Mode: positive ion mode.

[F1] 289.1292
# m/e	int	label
84.961	17
85.029	17
97.029	17
111.045	57
113.061	16
123.044	215	C7H7O2+
127.041	45
127.077	52
135.044	226	C8H7O2+
137.061	18
139.039	368	C7H7O3+
147.044	33	C9H7O2+
151.041	78
163.041	54
165.058	52
171.103	16
176.118	117	C10H14N3+
198.090	56	C11H10N4+•
212.074	112
213.076	24
230.060	28
230.081	557	C13H12NO3+ (loss of CH5N3)
231.084	101
244.113	25
267.886	18
271.119	122	C14H15N4O2+ (loss of H2O)
285.897	22
289.129	999	C14H17N4O3+ precursor
Assignment: Likely formula C14H16N4O3 ([M+H]+, ion C14H17N4O3+). RT = 0.7 min

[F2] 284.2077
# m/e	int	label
81.071	52
84.961	35
85.030	34
89.060	605	C4H9O2+
95.050	39
99.046	49
107.050	35
133.086	495	C6H13O3+
151.098	51
152.058	70
157.018	35
187.030	33
196.991	34
217.018	30
239.149	999	C10H23O6+ (loss of C2H7N)
240.155	118
242.998	38
253.089	49
261.009	45
Assignment: Likely formula C12H26O6 ([M+NH4]+, ion C12H30NO6+). This scan alone may not settle the call. RT = 0.7 min

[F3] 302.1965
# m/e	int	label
81.071	44
84.082	25
86.098	90
102.092	999	C5H12NO+
103.096	39
116.072	47
121.102	30
123.046	234
123.117	258	C9H15+
128.108	36
135.046	29
137.060	217	C8H9O2+
139.041	129
147.046	131
151.039	679	C8H7O3+
152.044	39
163.041	91
165.056	50
181.051	41
185.166	35
193.052	88
200.106	87
207.068	38
215.059	67
257.049	26
285.076	26
286.179	28
302.196	697	C15H28NO5+ precursor
Assignment: Tentatively CC1(C)CC(OC(=O)CCC(=O)O)CC(C)(C)N1CCO (C15H27NO5, [M+H]+). This scan alone may not settle the call. RT = 0.7 min.
Structure candidates for C15H27NO5 [M+H]+, most likely first: CC1(C)CC(OC(=O)CCC(=O)O)CC(C)(C)N1CCO 0.60 | CC1(C)CC(O)CC(C)(C)N1CCOC(=O)CCC(=O)O 0.04 | CCON1C(C)(C)CC(OC(=O)CCC(=O)O)CC1(C)C 0.03 | CC(O)N1C(C)(C)CC(OC(=O)CCC(=O)O)CC1(C)C 0.03 | something else 0.30

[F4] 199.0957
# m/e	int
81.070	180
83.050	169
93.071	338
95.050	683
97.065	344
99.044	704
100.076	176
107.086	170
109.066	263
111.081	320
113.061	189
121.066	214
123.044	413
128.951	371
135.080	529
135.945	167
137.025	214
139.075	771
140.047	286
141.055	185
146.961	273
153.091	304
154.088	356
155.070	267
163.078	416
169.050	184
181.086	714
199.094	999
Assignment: Precursor loses H2O to 181.086, CH2O2 to 153.091, C2H4O2 to 139.075. By mass alone: 141.055 C7H9O3+, 123.044 C7H7O2+, 111.081 C7H11O+, 107.086 C8H11+, 99.044 C5H7O2+, 97.065 C6H9O+, 95.050 C6H7O+, 83.050 C5H7O+, 81.070 C6H9+. RT = 0.7 min

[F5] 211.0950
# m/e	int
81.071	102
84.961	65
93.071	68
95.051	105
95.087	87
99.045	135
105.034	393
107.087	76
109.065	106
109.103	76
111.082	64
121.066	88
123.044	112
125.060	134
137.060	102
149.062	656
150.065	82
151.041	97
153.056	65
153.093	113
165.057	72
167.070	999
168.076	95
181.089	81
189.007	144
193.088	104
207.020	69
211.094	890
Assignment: Ion formula probably C9H16NaO4+. This spectrum alone may not be enough to confirm it. RT = 0.7 min

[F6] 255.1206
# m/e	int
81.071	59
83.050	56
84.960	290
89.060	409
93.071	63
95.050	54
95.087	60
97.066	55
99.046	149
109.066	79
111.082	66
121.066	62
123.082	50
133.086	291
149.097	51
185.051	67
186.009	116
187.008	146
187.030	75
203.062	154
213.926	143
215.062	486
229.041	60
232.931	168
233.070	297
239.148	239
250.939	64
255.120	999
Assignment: Ion formula probably C11H20NaO5+. This ion alone may not settle the call. Some main peaks are unassigned, so the spectrum may be mixed. RT = 0.8 min

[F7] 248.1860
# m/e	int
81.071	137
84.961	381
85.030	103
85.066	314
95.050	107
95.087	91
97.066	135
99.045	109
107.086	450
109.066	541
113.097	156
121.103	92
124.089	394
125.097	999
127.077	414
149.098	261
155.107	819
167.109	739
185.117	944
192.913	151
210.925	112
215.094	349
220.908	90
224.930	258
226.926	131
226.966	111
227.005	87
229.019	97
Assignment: Ion formula probably C12H26NO4+. This scan alone may not settle the call. RT = 0.7 min

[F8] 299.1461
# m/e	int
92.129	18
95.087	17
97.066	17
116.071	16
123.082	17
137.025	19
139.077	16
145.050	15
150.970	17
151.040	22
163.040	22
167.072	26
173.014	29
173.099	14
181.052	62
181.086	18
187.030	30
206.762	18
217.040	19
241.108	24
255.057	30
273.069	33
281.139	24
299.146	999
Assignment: Ion formula probably C13H24NaO6+. May be an in-source fragment. RT = 0.7 min

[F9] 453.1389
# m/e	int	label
85.030	34
97.030	26
123.044	504	C7H7O2+
124.049	31
139.039	999	C7H7O3+
140.044	46
147.046	104
151.040	22
165.055	224	C9H9O3+
184.790	21
207.066	33
291.086	285	C15H15O6+
Assignment: [M+H]+ of C21H24O11; a weak lead is Catechin 7-O-glucopyranoside, OCC1OC(Oc2cc(O)c3c(c2)OC(c2ccc(O)c(O)c2)C(O)C3)C(O)C(O)C1O or something close to it. Class: Flavonoids. RT = 0.7 min.
Structure candidates for C21H24O11 [M+H]+, most likely first: Catechin 7-O-glucopyranoside, OCC1OC(Oc2cc(O)c3c(c2)OC(c2ccc(O)c(O)c2)C(O)C3)C(O)C(O)C1O 0.50 | Catechin-5-O-glucoside, OCC1OC(Oc2cc(O)cc3c2CC(O)C(c2ccc(O)c(O)c2)O3)C(O)C(O)C1O 0.17 | Catechin 4'-O-glucopyranoside, OCC1OC(Oc2ccc(C3Oc4cc(O)cc(O)c4CC3O)cc2O)C(O)C(O)C1O 0.07 | Catechin 3'-glucoside, OCC1OC(Oc2cc(C3Oc4cc(O)cc(O)c4CC3O)ccc2O)C(O)C(O)C1O 0.05 | something else 0.21

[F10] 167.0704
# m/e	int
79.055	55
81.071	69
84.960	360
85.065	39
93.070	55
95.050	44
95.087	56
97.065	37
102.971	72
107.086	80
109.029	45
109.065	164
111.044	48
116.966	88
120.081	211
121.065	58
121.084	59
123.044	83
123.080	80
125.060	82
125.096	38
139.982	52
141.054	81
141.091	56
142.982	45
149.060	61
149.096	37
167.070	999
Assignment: Precursor loses H2O to 149.060, C2H2O to 125.060, CH2O2 to 121.065, C3H2O3 to 81.071. By mass alone: 125.060 C7H9O2+, 123.044 C7H7O2+, 121.065 C8H9O+, 111.044 C6H7O2+, 109.065 C7H9O+, 109.029 C6H5O2+, 107.086 C8H11+, 97.065 C6H9O+, 95.050 C6H7O+, 93.070 C7H9+, 85.065 C5H9O+, 81.071 C6H9+, 79.055 C6H7+. RT = 0.7 min

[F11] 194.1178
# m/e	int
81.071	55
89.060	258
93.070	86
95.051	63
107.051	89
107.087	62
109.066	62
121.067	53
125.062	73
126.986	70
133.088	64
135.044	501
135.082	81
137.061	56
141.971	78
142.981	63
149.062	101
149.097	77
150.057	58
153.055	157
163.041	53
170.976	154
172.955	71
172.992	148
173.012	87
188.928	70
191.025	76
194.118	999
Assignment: Composition C11H16NO2+; not identified further. RT = 0.7 min

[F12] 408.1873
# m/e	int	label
85.030	30
167.070	999	C9H11O3+
168.076	130
181.087	31
193.089	39
211.097	120	C11H15O4+
229.108	153	C11H17O5+
Assignment: [M+NH4]+ of C17H26O10; a weak lead is COc1cc(CC(O)CO)cc(OC)c1OC1OC(CO)C(O)C(O)C1O or something close to it. RT = 0.7 min.
Structure candidates for C17H26O10 [M+NH4]+, most likely first: COc1cc(CC(O)CO)cc(OC)c1OC1OC(CO)C(O)C(O)C1O 0.53 | Todatriol glucoside, COc1cc(CC(O)COC2OC(CO)C(O)C(O)C2O)cc(O)c1OC 0.10 | COc1cc(CC(O)COC2OC(CO)C(O)C(O)C2O)cc(OC)c1O 0.06 | something else 0.31

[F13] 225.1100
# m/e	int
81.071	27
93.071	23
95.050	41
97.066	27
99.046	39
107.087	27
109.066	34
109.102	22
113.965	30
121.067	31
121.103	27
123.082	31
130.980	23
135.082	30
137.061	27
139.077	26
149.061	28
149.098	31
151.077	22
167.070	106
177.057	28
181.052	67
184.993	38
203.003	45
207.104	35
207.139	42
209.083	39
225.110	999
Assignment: Ion formula probably C10H18NaO4+. This scan alone may not settle the call. RT = 0.7 min

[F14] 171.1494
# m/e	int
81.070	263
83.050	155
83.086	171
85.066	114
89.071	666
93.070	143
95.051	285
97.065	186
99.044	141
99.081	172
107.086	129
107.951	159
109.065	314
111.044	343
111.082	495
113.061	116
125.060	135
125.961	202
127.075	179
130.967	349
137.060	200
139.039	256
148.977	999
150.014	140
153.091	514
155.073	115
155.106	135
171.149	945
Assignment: Ion formula probably C9H19N2O+. Some main peaks are unassigned, so the spectrum may be mixed. RT = 0.7 min

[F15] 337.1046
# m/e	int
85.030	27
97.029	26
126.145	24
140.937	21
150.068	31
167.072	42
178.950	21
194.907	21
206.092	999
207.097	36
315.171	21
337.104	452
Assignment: Composition C18H18NaO5+; not identified further. This ion alone may not settle the call. RT = 0.8 min

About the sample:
Sample origin: Homo sapiens
Instrument: Q Exactive
Preparation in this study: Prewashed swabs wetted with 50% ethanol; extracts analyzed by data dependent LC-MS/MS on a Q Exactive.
Material: skin and surface swab
Extract: 50% ethanol swab
Study: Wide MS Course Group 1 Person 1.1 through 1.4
